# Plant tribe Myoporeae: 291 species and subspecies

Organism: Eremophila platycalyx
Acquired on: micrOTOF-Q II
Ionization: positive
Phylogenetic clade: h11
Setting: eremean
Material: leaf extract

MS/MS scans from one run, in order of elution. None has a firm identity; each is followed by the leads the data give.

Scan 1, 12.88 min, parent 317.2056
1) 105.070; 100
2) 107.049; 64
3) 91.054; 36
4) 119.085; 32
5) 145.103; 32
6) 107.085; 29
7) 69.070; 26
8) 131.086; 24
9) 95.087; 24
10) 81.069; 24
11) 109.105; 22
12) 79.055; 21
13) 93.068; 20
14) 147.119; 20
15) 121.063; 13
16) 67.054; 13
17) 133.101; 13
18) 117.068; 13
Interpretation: Likely formula C20H28O3 ([M+H]+, ion C20H29O3+).
Peak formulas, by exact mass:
  145.103 C11H13+ loss of C9H16O3
  133.101 C10H13+ loss of C10H16O3
  131.086 C10H11+ loss of C10H18O3
  121.063 C8H9O+ loss of C12H20O2
  119.085 C9H11+ loss of C11H18O3
  117.068 C9H9+
  107.085 C8H11+
  107.049 C7H7O+
  105.070 C8H9+
  95.087 C7H11+
  93.068 C7H9+
  91.054 C7H7+
  81.069 C6H9+
  79.055 C6H7+
  69.070 C5H9+
  67.054 C5H7+

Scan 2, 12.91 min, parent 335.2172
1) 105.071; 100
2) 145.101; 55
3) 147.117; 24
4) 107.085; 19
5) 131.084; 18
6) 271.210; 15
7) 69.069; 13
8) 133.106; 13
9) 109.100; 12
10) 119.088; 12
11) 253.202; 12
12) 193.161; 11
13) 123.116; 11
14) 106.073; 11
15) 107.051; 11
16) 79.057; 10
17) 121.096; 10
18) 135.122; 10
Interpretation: Tentative composition C20H31O4+. This ion alone may not settle the call.
Peak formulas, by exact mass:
  147.117 C11H15+ loss of C9H16O4
  145.101 C11H13+ loss of C9H18O4
  131.084 C10H11+
  123.116 C9H15+
  109.100 C8H13+
  107.085 C8H11+
  105.071 C8H9+
  69.069 C5H9+

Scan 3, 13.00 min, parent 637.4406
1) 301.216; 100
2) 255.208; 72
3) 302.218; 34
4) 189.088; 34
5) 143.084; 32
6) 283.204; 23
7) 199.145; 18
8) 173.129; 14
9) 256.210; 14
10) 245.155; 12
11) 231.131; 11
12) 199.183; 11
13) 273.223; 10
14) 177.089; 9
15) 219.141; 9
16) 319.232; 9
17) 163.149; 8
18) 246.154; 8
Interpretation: Tentative composition C40H61O6+. A better scan would help confirm this.
Peak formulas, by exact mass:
  301.216 C20H29O2+
  283.204 C20H27O+
  273.223 C19H29O+
  255.208 C19H27+
  245.155 C16H21O2+
  177.089 C11H13O2+
  163.149 C12H19+
  143.084 C11H11+
